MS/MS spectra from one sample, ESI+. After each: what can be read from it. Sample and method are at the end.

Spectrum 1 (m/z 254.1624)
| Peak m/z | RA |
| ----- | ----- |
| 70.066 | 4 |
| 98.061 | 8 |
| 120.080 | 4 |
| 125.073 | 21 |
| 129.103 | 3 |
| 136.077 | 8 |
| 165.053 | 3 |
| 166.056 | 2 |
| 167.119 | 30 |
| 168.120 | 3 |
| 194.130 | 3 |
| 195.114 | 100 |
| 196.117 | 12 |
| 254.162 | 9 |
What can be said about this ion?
Main product ions: 195.114 C10H15N2O2+, 167.119 C9H15N2O+, 125.073 C6H9N2O+, 98.061 C5H8NO+. Tentatively Verpacamide A, NC(N)=NCCCC1NC(=O)C2CCCN2C1=O or a related isomer (C11H19N5O2, [M+H]+). Class: Carboxylic acids and derivatives. Confidence 0.67. Retention time: 27 s.
Ranked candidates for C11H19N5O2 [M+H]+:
- Verpacamide A, NC(N)=NCCCC1NC(=O)C2CCCN2C1=O, p=67%
- none of these, p=33%

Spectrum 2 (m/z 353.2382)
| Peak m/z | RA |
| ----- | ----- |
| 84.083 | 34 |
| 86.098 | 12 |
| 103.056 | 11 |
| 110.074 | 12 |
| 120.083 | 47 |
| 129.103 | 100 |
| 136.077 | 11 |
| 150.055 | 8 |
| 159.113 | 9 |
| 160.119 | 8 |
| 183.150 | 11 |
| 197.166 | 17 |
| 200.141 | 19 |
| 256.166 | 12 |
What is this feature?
Fragments with one fitting formula: 86.098 C5H12N+. No formula scored well. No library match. Retention time: 170 s.

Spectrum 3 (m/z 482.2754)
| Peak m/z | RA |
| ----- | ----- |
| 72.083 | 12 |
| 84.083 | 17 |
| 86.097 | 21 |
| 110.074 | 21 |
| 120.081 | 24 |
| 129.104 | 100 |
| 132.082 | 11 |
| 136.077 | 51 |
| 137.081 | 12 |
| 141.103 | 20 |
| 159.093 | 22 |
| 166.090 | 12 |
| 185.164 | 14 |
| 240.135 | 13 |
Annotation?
Fragments with one fitting formula: 86.097 C5H12N+, 84.083 C5H10N+, 72.083 C4H10N+. No formula scored well. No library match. Retention time: 206 s.

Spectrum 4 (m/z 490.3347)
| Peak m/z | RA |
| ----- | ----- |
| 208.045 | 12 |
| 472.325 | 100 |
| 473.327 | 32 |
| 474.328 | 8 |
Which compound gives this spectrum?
Mass differences fit H2O to 472.325. Formula candidates: C25H49NO6P+ 0.40. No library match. Retention time: 529 s.

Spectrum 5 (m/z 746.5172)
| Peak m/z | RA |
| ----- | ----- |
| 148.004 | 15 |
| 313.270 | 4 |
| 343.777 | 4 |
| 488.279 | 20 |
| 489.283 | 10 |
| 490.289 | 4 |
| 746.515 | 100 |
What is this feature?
Formula candidates: C43H73NO7P+ 0.09. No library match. Retention time: 549 s.

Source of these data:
Species: Homo sapiens
Mass spectrometer: maXis
Preparation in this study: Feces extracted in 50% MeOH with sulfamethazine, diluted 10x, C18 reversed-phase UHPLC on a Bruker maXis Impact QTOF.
Sample metadata: material: feces; method: C18 RP-UHPLC, Bruker maXis Impact; clinical group: HIV infection with opioid and methamphetamine addiction; extract: 50% methanol; treatment: with buffer
Data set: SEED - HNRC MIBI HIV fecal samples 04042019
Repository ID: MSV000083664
